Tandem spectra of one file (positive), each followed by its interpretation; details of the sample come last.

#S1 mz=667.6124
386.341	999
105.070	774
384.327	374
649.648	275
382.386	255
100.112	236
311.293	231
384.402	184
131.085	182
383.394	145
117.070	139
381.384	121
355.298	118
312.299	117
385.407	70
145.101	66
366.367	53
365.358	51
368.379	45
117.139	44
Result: By mass alone: 145.101 C11H13+, 117.070 C9H9+, 105.070 C8H9+, 100.112 C6H14N+. No confident formula. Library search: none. Observed at 21.5 min.

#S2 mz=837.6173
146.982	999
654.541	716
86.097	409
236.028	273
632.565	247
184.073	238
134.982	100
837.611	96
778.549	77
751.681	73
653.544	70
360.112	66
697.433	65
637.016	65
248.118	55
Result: Tentatively the lipid PC 38:2 (C46H88NO8P, [M+Na]+). What was isolated is the M+1 isotope of that ion. (p = 0.64). Observed at 21.5 min.

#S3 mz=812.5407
236.029	999
184.073	834
134.982	419	CH5NaO4P+
86.097	78	C5H12N+
599.500	52
577.518	51	C35H70NaO4+
185.077	50
124.037	47	C4H7NNaO2+
Result: Tentatively the lipid PS 36:1 (C42H80NO10P, [M+Na]+). Another ion of the same compound would help confirm this. (p = 0.61). Observed at 21.5 min.

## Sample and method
Sample origin: Homo sapiens
Mass spectrometer: Exactive (Thermo Scientific)
Run details: strain: HepG2; extract: chloroform/methanol; treatment: untreated control; material: hepatoma cells
Dataset: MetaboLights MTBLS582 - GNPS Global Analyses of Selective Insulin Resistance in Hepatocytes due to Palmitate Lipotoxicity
Keywords: Homo sapiens
MassIVE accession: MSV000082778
